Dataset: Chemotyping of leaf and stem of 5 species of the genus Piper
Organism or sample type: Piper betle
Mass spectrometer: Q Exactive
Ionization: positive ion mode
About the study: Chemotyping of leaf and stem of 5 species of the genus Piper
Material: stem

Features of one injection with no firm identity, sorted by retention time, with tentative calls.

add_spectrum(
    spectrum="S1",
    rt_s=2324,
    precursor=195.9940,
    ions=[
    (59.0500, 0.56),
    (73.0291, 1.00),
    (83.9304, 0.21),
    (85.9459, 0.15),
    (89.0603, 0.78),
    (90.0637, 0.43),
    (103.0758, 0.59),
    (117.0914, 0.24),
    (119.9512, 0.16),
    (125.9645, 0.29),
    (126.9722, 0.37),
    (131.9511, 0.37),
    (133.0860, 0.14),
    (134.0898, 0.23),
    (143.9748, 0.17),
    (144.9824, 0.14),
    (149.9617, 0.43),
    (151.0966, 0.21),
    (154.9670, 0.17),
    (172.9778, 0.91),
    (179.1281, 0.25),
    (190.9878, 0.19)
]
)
Likely inorganic or metal-containing ion.

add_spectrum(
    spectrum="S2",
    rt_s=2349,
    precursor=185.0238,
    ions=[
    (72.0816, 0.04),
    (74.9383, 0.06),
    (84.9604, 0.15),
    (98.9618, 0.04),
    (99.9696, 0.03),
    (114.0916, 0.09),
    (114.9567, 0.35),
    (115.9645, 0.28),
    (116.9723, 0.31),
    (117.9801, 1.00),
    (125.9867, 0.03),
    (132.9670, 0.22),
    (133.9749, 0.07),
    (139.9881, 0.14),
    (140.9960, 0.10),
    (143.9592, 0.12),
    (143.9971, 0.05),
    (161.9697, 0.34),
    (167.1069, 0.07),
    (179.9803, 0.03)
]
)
Likely inorganic or metal-containing ion.

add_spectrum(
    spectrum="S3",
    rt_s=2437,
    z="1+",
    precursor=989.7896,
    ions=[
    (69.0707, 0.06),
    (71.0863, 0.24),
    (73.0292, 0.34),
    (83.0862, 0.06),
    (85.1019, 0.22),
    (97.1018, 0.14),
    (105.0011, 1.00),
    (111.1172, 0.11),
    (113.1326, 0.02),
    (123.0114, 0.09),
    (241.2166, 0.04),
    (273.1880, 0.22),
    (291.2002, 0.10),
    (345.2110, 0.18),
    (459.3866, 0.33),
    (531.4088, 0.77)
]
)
Fragments with one fitting formula: 111.1172 C8H15+, 97.1018 C7H13+.

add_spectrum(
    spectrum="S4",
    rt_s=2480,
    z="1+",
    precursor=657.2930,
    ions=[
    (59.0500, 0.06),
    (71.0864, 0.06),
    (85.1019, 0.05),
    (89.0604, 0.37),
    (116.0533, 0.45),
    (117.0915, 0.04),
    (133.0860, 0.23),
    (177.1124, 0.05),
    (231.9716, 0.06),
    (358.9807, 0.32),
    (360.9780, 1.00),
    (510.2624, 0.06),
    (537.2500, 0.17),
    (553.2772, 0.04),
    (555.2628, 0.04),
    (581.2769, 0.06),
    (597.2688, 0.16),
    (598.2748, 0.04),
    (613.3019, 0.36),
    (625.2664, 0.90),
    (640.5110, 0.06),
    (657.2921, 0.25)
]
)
C36H41N4O8+; most likely C36H40N4O8 as [M+H]+. No structure assigned. A better scan would help confirm this.
Annotated peaks: 657.2921 C36H41N4O8+ (precursor); 625.2664 C35H37N4O7+ (loss of CH4O); 613.3019 C35H41N4O6+ (loss of CO2); 581.2769 C34H37N4O5+ (loss of C2H4O3); 117.0915 C6H13O2+; 85.1019 C6H13+; 71.0864 C5H11+; 59.0500 C3H7O+

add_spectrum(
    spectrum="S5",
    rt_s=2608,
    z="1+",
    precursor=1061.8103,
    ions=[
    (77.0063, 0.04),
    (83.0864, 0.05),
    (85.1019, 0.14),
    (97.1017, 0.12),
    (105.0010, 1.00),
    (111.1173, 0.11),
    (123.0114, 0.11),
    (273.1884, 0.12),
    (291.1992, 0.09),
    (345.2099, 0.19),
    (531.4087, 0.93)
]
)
Best ion formula, uncertain: C60H117O10S2+.
Annotated peaks: 345.2099 C18H33O4S+; 291.1992 C15H31O3S+; 273.1884 C15H29O2S+; 123.0114 C3H7O3S+; 111.1173 C8H15+; 105.0010 C3H5O2S+; 97.1017 C7H13+; 85.1019 C6H13+; 83.0864 C6H11+
